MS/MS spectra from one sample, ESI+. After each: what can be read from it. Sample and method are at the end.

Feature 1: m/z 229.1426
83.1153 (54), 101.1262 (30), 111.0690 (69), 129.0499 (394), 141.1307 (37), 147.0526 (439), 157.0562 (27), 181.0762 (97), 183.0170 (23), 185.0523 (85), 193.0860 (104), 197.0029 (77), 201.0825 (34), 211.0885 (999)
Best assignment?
The ion is C12H21O4+. This scan alone may not settle the call. Much of the strong signal is not assigned to this ion. Observed at 9.6 min.

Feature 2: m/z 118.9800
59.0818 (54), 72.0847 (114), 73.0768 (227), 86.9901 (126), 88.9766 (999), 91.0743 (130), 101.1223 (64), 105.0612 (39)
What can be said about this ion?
Reads as inorganic or metal-containing ion. This scan alone may not settle the call. Observed at 8.7 min.

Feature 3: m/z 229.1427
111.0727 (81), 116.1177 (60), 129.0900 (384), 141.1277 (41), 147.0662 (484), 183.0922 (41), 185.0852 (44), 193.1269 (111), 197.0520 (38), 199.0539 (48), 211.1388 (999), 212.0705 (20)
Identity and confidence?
Ion formula probably C12H21O4+. This scan alone may not settle the call. Much of the strong signal is not assigned to this ion. Observed at 8.7 min.

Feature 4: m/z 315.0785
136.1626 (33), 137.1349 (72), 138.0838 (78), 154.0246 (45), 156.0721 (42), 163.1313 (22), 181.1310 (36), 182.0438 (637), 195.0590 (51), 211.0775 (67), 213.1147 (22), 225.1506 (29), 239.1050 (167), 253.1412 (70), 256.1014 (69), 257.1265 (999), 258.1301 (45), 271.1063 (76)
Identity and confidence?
Ion formula probably C10H16N2NaO8+. This scan alone may not settle the call. Much of the strong signal is not assigned to this ion. Observed at 4.0 min.

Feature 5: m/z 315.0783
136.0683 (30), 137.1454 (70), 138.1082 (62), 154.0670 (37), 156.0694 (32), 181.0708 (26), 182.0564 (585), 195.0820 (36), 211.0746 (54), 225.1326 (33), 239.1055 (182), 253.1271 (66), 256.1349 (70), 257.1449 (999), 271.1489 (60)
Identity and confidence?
Ion formula probably C10H16N2NaO8+. This scan alone may not settle the call. Much of the strong signal is not assigned to this ion. Observed at 2.7 min.

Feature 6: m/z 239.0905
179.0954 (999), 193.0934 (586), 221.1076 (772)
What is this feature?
Ion formula probably C12H15O5+. This scan alone may not settle the call. Much of the strong signal is not assigned to this ion. Observed at 10.1 min.

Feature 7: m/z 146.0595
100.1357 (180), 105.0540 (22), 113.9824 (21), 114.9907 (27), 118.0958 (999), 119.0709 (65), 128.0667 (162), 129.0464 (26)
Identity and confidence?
Ion formula probably C9H8NO+. This scan alone may not settle the call. Much of the strong signal is not assigned to this ion. Observed at 9.0 min.

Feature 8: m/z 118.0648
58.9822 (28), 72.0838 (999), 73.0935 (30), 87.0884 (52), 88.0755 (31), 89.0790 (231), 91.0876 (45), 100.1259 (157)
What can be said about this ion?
Ion formula probably C8H8N+. This scan alone may not settle the call. Much of the strong signal is not assigned to this ion. Observed at 8.9 min.

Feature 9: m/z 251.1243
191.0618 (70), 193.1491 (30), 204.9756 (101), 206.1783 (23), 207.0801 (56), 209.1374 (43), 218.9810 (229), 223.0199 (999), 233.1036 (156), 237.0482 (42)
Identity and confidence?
Ion formula probably C12H20NaO4+. Another ion of the same compound would help confirm this. Much of the strong signal is not assigned to this ion. Observed at 9.1 min.

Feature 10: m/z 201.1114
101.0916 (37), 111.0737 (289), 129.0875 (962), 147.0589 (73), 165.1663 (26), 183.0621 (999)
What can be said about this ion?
Ion formula probably C10H17O4+. This scan alone may not settle the call. Much of the strong signal is not assigned to this ion. Observed at 7.0 min.

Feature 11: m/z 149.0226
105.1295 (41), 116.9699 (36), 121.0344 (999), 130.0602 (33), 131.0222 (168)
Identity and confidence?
Ion formula probably C8H5O3+. This scan alone may not settle the call. Much of the strong signal is not assigned to this ion. Observed at 6.4 min.

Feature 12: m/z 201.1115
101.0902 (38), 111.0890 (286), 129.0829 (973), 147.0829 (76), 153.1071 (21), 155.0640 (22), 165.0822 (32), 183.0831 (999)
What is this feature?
Ion formula probably C10H17O4+. This scan alone may not settle the call. Much of the strong signal is not assigned to this ion. Observed at 5.3 min.

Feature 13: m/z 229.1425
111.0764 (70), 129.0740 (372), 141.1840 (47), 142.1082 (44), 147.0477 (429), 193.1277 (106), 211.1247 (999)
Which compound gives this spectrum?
Ion formula probably C12H21O4+. This scan alone may not settle the call. Much of the strong signal is not assigned to this ion. Observed at 6.1 min.

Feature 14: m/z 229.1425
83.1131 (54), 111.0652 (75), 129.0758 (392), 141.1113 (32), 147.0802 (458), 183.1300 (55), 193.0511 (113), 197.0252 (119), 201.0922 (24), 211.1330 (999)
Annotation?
Ion formula probably C12H21O4+. This scan alone may not settle the call. Observed at 9.1 min.
Peak formulas, by exact mass: 211.1330 C12H19O3+ loss of H2O; 147.0802 C10H11O+ loss of C2H10O3

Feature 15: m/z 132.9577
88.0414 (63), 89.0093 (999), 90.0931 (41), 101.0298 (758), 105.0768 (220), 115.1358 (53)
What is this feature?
Reads as inorganic or metal-containing ion. This scan alone may not settle the call. Observed at 9.6 min.

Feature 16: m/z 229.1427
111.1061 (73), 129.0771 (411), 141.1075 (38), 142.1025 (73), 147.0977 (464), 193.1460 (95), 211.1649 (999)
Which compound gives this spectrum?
The ion is C12H21O4+. This scan alone may not settle the call. Much of the strong signal is not assigned to this ion. Observed at 5.3 min.

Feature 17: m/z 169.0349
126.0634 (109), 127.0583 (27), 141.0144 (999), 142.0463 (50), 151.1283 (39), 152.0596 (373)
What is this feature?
The ion is C5H5N4O3+. This scan alone may not settle the call. Much of the strong signal is not assigned to this ion. Observed at 3.2 min.

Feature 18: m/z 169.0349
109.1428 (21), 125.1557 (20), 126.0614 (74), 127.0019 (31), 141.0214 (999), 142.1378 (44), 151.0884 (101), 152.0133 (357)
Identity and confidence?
Ion formula probably C5H5N4O3+. This scan alone may not settle the call. Much of the strong signal is not assigned to this ion. Observed at 3.8 min.

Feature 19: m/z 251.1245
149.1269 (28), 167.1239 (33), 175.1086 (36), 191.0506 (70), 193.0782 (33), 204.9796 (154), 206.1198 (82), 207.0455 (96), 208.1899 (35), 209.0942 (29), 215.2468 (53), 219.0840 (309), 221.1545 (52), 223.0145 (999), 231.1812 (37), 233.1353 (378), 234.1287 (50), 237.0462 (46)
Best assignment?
Ion formula probably C12H20NaO4+. Another ion of the same compound would help confirm this. Much of the strong signal is not assigned to this ion. Observed at 8.5 min.

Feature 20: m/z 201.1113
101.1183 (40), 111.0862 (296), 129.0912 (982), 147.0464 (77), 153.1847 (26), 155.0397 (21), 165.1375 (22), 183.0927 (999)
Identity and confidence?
Ion formula probably C10H17O4+. This scan alone may not settle the call. Much of the strong signal is not assigned to this ion. Observed at 6.1 min.

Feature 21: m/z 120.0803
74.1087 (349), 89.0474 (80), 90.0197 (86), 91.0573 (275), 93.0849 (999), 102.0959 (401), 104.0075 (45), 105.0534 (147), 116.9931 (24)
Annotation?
Ion formula probably C8H10N+. This scan alone may not settle the call. Much of the strong signal is not assigned to this ion. Observed at 8.4 min.

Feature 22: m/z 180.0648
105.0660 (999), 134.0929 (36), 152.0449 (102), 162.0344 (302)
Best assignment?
The ion is C9H10NO3+. This scan alone may not settle the call. Much of the strong signal is not assigned to this ion. Observed at 9.4 min.

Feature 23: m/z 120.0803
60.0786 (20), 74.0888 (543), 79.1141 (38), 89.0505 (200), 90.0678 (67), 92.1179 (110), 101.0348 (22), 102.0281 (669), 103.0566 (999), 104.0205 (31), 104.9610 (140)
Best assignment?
The ion is C8H10N+. This scan alone may not settle the call. Much of the strong signal is not assigned to this ion. Observed at 7.8 min.

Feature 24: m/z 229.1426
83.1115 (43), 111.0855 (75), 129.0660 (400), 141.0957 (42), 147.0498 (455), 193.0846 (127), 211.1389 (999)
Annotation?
Ion formula probably C12H21O4+. This scan alone may not settle the call. Much of the strong signal is not assigned to this ion. Observed at 7.2 min.

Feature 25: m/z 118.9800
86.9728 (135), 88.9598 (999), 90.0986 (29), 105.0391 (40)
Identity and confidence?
Reads as inorganic or metal-containing ion. Observed at 9.4 min.

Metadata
Organism: Homo sapiens
Acquired on: LTQ Orbitrap Velos (Thermo Scientific)
Sample: material: maternal plasma
Project: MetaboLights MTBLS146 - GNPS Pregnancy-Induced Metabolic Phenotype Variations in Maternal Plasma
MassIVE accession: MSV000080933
